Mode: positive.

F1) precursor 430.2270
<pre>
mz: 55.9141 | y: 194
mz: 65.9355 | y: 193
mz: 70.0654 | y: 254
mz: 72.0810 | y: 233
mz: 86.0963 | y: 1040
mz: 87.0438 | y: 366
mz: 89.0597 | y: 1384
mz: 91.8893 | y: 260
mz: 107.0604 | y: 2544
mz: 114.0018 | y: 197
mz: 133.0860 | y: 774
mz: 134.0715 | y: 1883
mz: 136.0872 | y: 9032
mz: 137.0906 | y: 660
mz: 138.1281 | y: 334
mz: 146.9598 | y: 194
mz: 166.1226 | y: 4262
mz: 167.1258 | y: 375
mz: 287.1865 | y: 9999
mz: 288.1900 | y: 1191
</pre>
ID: Low-mass fragments fit 166.1226 C10H16NO+, 136.0872 C7H10N3+, 134.0715 C7H8N3+, 133.0860 C6H13O3+, 107.0604 C6H7N2+, 89.0597 C4H9O2+, 86.0963 C5H12N+. Formula candidates: C22H32N5O2S+ (82% of fragment height). Elutes at 147 s.

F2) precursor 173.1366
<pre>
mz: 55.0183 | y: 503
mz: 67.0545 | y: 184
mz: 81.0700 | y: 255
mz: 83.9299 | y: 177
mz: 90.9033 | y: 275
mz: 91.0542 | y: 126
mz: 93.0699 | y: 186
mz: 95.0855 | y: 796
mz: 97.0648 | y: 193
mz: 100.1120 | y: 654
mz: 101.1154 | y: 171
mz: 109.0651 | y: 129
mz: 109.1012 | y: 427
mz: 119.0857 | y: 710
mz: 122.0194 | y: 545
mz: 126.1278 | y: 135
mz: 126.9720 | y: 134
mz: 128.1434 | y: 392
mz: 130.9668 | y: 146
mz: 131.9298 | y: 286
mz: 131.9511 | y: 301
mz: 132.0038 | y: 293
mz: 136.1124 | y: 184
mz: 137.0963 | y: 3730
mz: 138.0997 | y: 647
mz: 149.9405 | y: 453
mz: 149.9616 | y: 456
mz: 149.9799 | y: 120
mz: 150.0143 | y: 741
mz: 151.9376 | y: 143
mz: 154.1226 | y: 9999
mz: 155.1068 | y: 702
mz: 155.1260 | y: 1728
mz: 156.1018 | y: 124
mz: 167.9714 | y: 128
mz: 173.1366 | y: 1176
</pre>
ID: [M+H]+ of C9H17NO2, probably gabapentin, NCC1(CC(=O)O)CCCCC1. What was isolated is the M+1 isotope of that ion. Confidence 0.89. Elutes at 102 s.

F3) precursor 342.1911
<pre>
mz: 55.0183 | y: 198 | annotation: C3H3O+
mz: 81.0699 | y: 211 | annotation: C6H9+
mz: 84.0807 | y: 181 | annotation: C5H10N+
mz: 86.0964 | y: 379 | annotation: C5H12N+
mz: 89.0597 | y: 195 | annotation: C4H9O2+
mz: 95.0854 | y: 294 | annotation: C7H11+
mz: 97.0648 | y: 560 | annotation: C6H9O+
mz: 109.1011 | y: 101
mz: 111.0441 | y: 147 | annotation: C6H7O2+
mz: 116.0706 | y: 383 | annotation: C5H10NO2+
mz: 119.0856 | y: 348 | annotation: C9H11+
mz: 125.0598 | y: 1125 | annotation: C7H9O2+
mz: 126.0633 | y: 124
mz: 133.0861 | y: 196 | annotation: C6H13O3+
mz: 137.0964 | y: 1236 | annotation: C9H13O+
mz: 138.0996 | y: 149
mz: 143.0943 | y: 181
mz: 153.0546 | y: 945 | annotation: C8H9O3+ (C9H19NO3 lost)
mz: 154.0580 | y: 116
mz: 154.1227 | y: 3554 | annotation: C9H16NO+ (C8H12O5 lost)
mz: 155.1066 | y: 196 | annotation: C9H15O2+ (C8H13NO4 lost)
mz: 155.1260 | y: 427
mz: 171.0656 | y: 211 | annotation: C8H11O4+ (C9H17NO2 lost)
mz: 172.1332 | y: 995 | annotation: C9H18NO2+ (C8H10O4 lost)
mz: 173.1367 | y: 126
mz: 181.0497 | y: 179 | annotation: C9H9O4+ (C8H19NO2 lost)
mz: 188.0923 | y: 142
mz: 194.1543 | y: 1485 | annotation: C12H20NO+ (C5H8O5 lost)
mz: 195.1569 | y: 216
mz: 199.1809 | y: 149
mz: 212.1643 | y: 416 | annotation: C12H22NO2+ (C5H6O4 lost)
mz: 224.9489 | y: 100
mz: 301.0731 | y: 170
mz: 306.1691 | y: 433
mz: 307.1732 | y: 165
mz: 342.1909 | y: 9999 | annotation: C17H28NO6+ precursor
</pre>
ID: C17H28NO6+; most likely C17H27NO6 as [M+H]+. No structure assigned. Confidence 0.82. Elutes at 144 s.
Structure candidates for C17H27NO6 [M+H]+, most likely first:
- CC1COC(O)C2CC1CCN2C(=O)C(=O)C1(O)OCCCC1C, p=0.21
- CCCOC(=O)C1CCCCN1C(=O)C(=O)C1(O)OCCCC1C, p=0.10
- CC(OC(=O)NCC1(CC(=O)O)CCCCC1)OC(=O)C1CCC1, p=0.06
- something else, p=0.63

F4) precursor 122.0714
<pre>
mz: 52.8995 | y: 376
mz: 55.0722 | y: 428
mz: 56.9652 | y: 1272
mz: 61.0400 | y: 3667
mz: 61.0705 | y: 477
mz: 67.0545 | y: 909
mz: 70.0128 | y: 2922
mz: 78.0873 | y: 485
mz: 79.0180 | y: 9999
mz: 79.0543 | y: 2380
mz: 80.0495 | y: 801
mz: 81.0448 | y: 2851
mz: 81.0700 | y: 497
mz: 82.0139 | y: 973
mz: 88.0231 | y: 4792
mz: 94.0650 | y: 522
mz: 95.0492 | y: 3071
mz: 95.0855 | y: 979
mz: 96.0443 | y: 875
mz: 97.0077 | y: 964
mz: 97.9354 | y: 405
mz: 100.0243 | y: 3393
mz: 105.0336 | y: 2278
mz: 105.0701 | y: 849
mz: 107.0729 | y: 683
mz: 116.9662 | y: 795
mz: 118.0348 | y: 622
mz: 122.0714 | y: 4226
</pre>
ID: Best ion formula, uncertain: C6H8N3+. The call may need more than this one scan. Elutes at 79 s.

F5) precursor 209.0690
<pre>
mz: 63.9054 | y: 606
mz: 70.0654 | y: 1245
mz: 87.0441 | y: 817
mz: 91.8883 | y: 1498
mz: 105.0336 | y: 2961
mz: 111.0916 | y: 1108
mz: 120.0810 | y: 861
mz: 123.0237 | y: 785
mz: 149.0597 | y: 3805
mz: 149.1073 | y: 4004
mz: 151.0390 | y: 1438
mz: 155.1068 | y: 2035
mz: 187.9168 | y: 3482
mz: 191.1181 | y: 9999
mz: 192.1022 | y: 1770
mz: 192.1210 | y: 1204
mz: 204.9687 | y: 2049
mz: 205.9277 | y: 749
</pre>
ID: Losses from the precursor: H3PO4 to 111.0916. Low-mass fragments fit 111.0916 C6H11N2+, 87.0441 C4H7O2+, 70.0654 C4H8N+. Elutes at 58 s.

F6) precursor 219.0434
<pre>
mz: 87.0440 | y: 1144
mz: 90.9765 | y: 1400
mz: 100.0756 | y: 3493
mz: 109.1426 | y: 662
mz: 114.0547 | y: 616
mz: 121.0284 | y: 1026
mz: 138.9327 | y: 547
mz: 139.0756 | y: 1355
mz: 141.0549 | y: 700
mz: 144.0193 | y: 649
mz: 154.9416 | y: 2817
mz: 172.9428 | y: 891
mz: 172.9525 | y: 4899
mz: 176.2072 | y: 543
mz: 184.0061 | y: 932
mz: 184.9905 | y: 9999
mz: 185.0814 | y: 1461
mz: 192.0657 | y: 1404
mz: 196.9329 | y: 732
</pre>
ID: Low-mass fragments fit 141.0549 C7H9O3+, 139.0756 C8H11O2+, 114.0547 C5H8NO2+, 100.0756 C5H10NO+, 87.0440 C4H7O2+. Elutes at 58 s.

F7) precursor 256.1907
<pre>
mz: 56.0023 | y: 470
mz: 82.0901 | y: 521
mz: 84.0810 | y: 623 | annotation: C5H10N+ (C9H16O3 lost)
mz: 86.0965 | y: 669 | annotation: C5H12N+ (C9H14O3 lost)
mz: 91.8867 | y: 712
mz: 91.8894 | y: 718
mz: 95.0854 | y: 758 | annotation: C7H11+ (C7H15NO3 lost)
mz: 99.0440 | y: 673 | annotation: C5H7O2+ (C9H19NO lost)
mz: 111.0804 | y: 4101 | annotation: C7H11O+ (C7H15NO2 lost)
mz: 125.0967 | y: 597 | annotation: C8H13O+ (C6H13NO2 lost)
mz: 127.0943 | y: 540
mz: 133.0860 | y: 1136
mz: 137.0963 | y: 1149 | annotation: C9H13O+ (C5H13NO2 lost)
mz: 138.1279 | y: 1229 | annotation: C9H16N+ (C5H10O3 lost)
mz: 143.0819 | y: 1012
mz: 154.1225 | y: 1514 | annotation: C9H16NO+ (C5H10O2 lost)
mz: 162.0838 | y: 587
mz: 163.1115 | y: 883 | annotation: C11H15O+ (C3H11NO2 lost)
mz: 165.0911 | y: 1594
mz: 166.1228 | y: 9848 | annotation: C10H16NO+ (C4H10O2 lost)
mz: 167.1260 | y: 1094
mz: 181.1221 | y: 845 | annotation: C11H17O2+ (C3H9NO lost)
mz: 184.1336 | y: 9999 | annotation: C10H18NO2+ (C4H8O lost)
mz: 185.1364 | y: 1018
mz: 193.0867 | y: 2394
mz: 193.8765 | y: 615
mz: 211.0961 | y: 684
mz: 238.1801 | y: 1273 | annotation: C14H24NO2+ (H2O lost)
mz: 239.0918 | y: 920
mz: 256.1904 | y: 8119 | annotation: C14H26NO3+ precursor
</pre>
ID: C14H26NO3+; most likely C14H25NO3 as [M+H]+. No structure assigned. Confidence 0.83. Elutes at 148 s.
Structure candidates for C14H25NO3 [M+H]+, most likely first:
- CC(C)C1OCC2(CO)COC3(CCCCC3)N12, p=0.09
- CCC(=O)CC1C=CC(O)C(CC(O)CC)N1C (in silico), p=0.03
- something else, p=0.88

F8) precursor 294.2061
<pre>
mz: 58.8999 | y: 200
mz: 70.0654 | y: 228 | annotation: C4H8N+
mz: 72.9328 | y: 206
mz: 74.1061 | y: 223
mz: 81.0699 | y: 244 | annotation: C6H9+
mz: 83.0491 | y: 271 | annotation: C5H7O+
mz: 84.0808 | y: 356 | annotation: C5H10N+
mz: 86.0965 | y: 334 | annotation: C5H12N+
mz: 90.9765 | y: 723
mz: 95.0853 | y: 811 | annotation: C7H11+ (C10H17NO3 lost)
mz: 117.9273 | y: 222
mz: 119.0857 | y: 294 | annotation: C9H11+ (C8H17NO3 lost)
mz: 120.0807 | y: 334 | annotation: C8H10N+ (C9H18O3 lost)
mz: 122.0713 | y: 377
mz: 123.0803 | y: 393 | annotation: C8H11O+ (C9H17NO2 lost)
mz: 136.0757 | y: 869 | annotation: C8H10NO+ (C9H18O2 lost)
mz: 154.1227 | y: 1228 | annotation: C9H16NO+ (C8H12O2 lost)
mz: 158.9638 | y: 344
mz: 164.9208 | y: 352
mz: 166.1223 | y: 298 | annotation: C10H16NO+ (C7H12O2 lost)
mz: 199.9395 | y: 275
mz: 252.1955 | y: 543 | annotation: C15H26NO2+ (C2H2O lost)
mz: 277.1548 | y: 611
mz: 294.2060 | y: 9999 | annotation: C17H28NO3+ precursor
</pre>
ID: Best ion formula, uncertain: C17H28NO3+. Confidence 0.85. Elutes at 147 s.

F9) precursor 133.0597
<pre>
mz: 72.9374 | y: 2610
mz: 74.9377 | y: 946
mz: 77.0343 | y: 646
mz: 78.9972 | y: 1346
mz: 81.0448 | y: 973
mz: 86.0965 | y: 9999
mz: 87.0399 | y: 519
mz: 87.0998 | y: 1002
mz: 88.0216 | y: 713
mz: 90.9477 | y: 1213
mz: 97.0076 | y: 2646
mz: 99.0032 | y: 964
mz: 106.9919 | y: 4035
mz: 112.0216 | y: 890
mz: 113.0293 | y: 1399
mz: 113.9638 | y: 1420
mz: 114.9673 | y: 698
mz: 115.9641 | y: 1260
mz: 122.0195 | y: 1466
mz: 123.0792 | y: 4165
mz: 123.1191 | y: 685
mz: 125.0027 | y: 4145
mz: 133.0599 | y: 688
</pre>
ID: Low-mass fragments fit 81.0448 C4H5N2+. Elutes at 106 s.

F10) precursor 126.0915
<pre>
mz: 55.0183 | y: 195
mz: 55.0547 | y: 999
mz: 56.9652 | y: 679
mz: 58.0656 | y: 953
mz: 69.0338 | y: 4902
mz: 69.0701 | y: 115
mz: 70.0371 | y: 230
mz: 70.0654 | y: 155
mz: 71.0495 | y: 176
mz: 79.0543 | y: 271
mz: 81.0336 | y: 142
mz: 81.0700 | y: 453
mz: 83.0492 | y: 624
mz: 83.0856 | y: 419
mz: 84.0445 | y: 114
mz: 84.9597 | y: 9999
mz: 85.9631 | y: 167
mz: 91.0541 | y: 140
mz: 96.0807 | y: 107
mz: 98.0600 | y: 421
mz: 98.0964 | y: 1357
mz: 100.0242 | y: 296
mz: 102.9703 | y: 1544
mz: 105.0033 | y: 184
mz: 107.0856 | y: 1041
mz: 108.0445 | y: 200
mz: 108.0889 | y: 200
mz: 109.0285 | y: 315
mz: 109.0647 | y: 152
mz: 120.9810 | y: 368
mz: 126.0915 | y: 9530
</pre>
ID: Ion formula C7H12NO+; adduct and structure open. Elutes at 56 s.

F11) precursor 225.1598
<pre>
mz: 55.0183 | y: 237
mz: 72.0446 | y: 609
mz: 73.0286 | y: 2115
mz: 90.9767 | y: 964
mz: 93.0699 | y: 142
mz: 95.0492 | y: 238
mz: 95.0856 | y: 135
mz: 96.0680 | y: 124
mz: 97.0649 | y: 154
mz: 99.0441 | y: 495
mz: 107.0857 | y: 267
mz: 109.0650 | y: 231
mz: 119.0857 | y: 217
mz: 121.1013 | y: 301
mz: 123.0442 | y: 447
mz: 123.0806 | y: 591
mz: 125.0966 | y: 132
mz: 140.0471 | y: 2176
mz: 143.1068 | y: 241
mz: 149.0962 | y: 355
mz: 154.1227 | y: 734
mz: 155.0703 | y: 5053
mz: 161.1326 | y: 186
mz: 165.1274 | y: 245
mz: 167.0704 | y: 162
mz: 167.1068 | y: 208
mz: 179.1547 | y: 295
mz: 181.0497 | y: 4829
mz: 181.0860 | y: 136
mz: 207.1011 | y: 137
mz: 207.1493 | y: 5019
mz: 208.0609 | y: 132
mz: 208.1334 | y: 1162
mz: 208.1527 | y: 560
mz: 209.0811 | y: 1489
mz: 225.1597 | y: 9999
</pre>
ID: C12H21N2O2+; most likely C12H20N2O2 as [M+H]+. No structure assigned. Elutes at 142 s.

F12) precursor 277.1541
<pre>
mz: 80.9479 | y: 687
mz: 84.0808 | y: 707 | annotation: C5H10N+ (C10H11NO3 lost)
mz: 91.0541 | y: 442 | annotation: C7H7+ (C8H14N2O3 lost)
mz: 93.0697 | y: 606 | annotation: C7H9+ (C8H12N2O3 lost)
mz: 95.0855 | y: 3508 | annotation: C7H11+ (C8H10N2O3 lost)
mz: 109.1013 | y: 767 | annotation: C8H13+ (C7H8N2O3 lost)
mz: 119.0858 | y: 1881 | annotation: C9H11+ (C6H10N2O3 lost)
mz: 120.9254 | y: 457
mz: 123.0555 | y: 7631 | annotation: C6H7N2O+ (C9H14O2 lost)
mz: 124.0587 | y: 864
mz: 137.0963 | y: 1107 | annotation: C9H13O+ (C6H8N2O2 lost)
mz: 149.0236 | y: 932 | annotation: C8H5O3+ (C7H16N2 lost)
mz: 150.8078 | y: 502
mz: 155.1066 | y: 673 | annotation: C9H15O2+ (C6H6N2O lost)
mz: 164.9208 | y: 687
mz: 164.9296 | y: 736
mz: 178.1726 | y: 465
mz: 253.8391 | y: 466
mz: 277.1545 | y: 9999 | annotation: C15H21N2O3+ precursor
</pre>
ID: Best ion formula, uncertain: C15H21N2O3+. This ion alone may not settle the call. Confidence 0.53. Elutes at 124 s.

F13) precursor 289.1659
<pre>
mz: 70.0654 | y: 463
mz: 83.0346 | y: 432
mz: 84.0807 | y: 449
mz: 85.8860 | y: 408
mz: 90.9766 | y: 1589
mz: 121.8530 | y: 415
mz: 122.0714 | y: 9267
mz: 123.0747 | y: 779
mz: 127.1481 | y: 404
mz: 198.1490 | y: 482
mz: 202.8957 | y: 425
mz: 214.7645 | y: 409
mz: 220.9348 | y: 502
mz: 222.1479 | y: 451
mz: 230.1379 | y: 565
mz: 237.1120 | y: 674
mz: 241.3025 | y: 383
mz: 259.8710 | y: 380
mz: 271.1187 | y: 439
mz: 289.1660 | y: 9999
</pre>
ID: Low-mass fragments fit 122.0714 C6H8N3+. Formula candidates: C15H21N4O2+ (40% of fragment height). Elutes at 137 s.

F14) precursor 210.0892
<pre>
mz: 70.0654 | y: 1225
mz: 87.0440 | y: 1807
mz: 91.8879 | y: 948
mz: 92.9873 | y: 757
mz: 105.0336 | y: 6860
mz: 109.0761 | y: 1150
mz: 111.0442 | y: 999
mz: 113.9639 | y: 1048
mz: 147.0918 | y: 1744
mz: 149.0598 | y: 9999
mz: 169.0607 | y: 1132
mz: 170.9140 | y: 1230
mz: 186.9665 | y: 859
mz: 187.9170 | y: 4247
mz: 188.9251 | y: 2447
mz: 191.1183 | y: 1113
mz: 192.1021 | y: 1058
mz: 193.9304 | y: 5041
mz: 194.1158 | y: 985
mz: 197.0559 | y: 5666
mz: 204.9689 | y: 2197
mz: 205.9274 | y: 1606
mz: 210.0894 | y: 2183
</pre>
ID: Best ion formula, uncertain: C9H17KNO2+. This ion alone may not settle the call. Elutes at 70 s.

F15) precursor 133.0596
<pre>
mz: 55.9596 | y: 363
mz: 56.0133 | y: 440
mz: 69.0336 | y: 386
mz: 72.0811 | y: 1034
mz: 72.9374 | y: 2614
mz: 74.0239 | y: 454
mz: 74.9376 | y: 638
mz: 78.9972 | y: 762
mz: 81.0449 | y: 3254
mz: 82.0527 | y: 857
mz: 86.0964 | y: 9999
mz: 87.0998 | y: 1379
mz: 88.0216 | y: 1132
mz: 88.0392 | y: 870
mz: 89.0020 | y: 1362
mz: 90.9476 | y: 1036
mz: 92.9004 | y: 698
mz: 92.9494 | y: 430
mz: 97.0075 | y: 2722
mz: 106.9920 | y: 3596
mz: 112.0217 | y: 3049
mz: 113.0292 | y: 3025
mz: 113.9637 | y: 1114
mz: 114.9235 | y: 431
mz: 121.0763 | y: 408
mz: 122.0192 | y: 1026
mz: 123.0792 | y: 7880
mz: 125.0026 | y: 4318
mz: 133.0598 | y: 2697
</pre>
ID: Low-mass fragments fit 88.0392 C3H6NO2+, 81.0449 C4H5N2+. Elutes at 72 s.

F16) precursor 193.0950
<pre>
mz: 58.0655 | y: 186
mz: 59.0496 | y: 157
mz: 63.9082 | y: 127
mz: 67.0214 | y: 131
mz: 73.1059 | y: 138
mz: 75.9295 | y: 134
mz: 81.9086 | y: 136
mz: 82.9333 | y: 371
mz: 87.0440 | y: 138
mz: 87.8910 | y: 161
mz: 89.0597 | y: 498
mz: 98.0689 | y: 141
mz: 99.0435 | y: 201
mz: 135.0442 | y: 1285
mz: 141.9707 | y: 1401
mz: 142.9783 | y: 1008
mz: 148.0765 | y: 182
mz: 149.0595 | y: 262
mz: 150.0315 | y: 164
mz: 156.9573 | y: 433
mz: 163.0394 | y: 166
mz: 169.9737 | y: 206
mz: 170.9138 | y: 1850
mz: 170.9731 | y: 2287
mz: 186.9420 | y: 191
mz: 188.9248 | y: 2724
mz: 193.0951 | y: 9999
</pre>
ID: Low-mass fragments fit 89.0597 C4H9O2+, 87.0440 C4H7O2+, 59.0496 C3H7O+, 58.0655 C3H8N+. Commonly read as 89.0597 (polyethylene glycol unit), though other structures fit. Elutes at 55 s.

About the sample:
Species: Homo sapiens
Instrument: Q Exactive
Study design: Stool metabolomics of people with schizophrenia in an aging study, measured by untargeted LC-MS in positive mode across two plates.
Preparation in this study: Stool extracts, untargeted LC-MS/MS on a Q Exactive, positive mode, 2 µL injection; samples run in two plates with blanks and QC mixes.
Method: positive mode, Q Exactive
Material: stool
Clinical group: schizophrenia
Data set: Schizophrenia and aging study
Accession: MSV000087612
